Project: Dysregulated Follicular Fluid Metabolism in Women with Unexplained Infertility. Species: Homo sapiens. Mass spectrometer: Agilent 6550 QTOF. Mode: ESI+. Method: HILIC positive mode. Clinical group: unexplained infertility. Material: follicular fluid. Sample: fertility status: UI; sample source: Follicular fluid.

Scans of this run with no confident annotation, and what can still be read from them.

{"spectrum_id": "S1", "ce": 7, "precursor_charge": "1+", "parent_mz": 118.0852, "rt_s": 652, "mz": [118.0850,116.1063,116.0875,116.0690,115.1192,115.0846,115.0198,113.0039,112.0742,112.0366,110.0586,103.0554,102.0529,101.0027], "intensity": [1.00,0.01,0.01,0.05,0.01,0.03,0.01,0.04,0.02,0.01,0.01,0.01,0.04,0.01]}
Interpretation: Ion formula C5H12NO2+; adduct and structure open.

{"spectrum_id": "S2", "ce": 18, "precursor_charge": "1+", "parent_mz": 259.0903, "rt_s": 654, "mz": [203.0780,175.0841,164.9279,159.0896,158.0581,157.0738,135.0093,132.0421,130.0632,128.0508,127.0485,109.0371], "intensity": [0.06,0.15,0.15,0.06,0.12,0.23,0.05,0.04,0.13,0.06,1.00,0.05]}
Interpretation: C10H15N2O6+; most likely C10H14N2O6 as [M+H]+. No structure assigned. A better scan would help confirm this. Estimated probability 0.79.
Peak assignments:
- 127.0485 = C5H7N2O2+
- 130.0632 = C9H8N+

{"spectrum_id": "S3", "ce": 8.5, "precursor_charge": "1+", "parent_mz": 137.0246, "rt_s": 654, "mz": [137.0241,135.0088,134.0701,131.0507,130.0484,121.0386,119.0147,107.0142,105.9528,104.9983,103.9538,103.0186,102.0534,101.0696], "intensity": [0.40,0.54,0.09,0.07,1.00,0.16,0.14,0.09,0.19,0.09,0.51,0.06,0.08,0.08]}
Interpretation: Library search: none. No formula scored well. Neutral losses: H2O to 119.0147.

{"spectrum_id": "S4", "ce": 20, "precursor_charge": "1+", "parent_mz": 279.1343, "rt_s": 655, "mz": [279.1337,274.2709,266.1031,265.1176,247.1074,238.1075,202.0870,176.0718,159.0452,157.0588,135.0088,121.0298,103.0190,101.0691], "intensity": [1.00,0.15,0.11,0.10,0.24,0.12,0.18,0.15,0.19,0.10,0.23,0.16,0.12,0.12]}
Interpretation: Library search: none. No formula scored well. Neutral losses: CH4O to 247.1074. By mass alone: 101.0691 C4H9N2O+.

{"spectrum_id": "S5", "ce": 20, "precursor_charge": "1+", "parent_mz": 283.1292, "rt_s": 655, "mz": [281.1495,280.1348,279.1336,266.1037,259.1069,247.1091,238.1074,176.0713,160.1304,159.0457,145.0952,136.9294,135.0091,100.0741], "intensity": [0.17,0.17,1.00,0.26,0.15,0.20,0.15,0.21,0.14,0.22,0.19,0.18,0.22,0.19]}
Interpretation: Likely metal adduct ion. Estimated probability 0.54.

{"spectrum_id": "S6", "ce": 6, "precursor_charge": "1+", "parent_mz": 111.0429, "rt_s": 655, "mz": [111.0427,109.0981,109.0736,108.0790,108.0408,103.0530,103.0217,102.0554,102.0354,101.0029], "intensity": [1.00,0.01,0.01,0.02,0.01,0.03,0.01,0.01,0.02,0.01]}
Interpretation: Tentative composition C6H7O2+. May be an in-source fragment.

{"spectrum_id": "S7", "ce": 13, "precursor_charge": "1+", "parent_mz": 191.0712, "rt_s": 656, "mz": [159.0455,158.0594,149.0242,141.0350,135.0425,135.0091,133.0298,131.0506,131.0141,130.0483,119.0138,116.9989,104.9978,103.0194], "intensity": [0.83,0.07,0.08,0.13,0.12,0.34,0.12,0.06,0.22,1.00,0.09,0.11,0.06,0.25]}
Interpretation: Probably not a sample metabolite as such: iron adduct ion, FeC7H19O2+. Estimated probability 0.67.

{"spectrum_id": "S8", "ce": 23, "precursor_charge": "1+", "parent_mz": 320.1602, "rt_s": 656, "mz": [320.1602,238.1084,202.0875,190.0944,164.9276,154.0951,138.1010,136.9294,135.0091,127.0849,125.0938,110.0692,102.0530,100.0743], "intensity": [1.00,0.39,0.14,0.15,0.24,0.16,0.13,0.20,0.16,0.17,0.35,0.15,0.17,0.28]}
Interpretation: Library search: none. No formula scored well. By mass alone: 138.1010 C7H12N3+.

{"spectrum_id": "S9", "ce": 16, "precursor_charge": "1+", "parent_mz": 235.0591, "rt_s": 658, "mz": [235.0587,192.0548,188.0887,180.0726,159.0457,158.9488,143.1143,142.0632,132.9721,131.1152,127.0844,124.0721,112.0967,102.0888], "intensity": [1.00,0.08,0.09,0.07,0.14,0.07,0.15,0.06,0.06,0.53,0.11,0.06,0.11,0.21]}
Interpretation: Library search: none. No formula scored well. By mass alone: 142.0632 C10H8N+.

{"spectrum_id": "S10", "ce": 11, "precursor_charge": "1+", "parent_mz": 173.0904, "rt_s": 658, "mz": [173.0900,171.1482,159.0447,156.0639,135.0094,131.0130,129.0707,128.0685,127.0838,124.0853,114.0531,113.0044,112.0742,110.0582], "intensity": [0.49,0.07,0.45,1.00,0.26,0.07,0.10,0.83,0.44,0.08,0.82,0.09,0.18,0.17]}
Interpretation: Tentative composition C7H13N2O3+. The call may need more than this one scan. Estimated probability 0.72.
Peak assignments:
- 110.0582 = C6H8NO+
- 112.0742 = C6H10NO+
- 114.0531 = C5H8NO2+
- 156.0639 = C7H10NO3+
- 173.0900 = C7H13N2O3+ precursor

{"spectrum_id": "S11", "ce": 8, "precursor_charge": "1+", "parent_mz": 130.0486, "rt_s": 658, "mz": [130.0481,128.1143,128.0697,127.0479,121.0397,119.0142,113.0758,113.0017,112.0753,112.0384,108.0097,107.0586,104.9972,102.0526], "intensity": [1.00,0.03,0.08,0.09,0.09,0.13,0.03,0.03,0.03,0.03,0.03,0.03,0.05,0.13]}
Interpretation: Tentative composition C5H8NO3+.

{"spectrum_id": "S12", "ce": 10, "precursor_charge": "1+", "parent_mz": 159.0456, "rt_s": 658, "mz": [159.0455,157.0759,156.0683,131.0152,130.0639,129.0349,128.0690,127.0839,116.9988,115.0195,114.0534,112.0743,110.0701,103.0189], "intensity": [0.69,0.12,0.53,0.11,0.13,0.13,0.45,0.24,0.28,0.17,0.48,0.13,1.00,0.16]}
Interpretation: Tentative composition C7H11O2S+. May be an in-source fragment. Some main peaks are unassigned, so the spectrum may be mixed.

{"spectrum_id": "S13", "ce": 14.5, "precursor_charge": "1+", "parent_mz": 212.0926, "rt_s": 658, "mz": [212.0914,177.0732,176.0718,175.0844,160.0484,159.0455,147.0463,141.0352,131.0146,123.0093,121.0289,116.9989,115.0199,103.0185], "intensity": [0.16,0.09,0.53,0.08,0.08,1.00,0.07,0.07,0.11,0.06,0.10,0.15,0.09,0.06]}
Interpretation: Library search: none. Candidate ion formulas, none certain: C7H18NO4S+ 0.40. Neutral losses: 2 H2O to 176.0718, C3H9NO2 to 121.0289.

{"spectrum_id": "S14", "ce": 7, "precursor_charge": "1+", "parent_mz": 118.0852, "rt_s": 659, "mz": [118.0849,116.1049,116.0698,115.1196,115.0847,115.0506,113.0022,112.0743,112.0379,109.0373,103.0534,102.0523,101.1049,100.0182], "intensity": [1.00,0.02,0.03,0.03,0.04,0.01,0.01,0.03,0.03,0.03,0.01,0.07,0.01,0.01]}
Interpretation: Ion formula C5H12NO2+; adduct and structure open.

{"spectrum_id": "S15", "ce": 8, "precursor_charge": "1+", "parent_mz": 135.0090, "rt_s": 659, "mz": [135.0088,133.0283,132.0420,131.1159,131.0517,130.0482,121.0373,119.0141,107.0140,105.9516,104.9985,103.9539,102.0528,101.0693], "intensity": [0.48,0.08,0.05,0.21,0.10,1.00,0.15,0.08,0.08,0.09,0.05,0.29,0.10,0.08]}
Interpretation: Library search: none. No formula scored well.
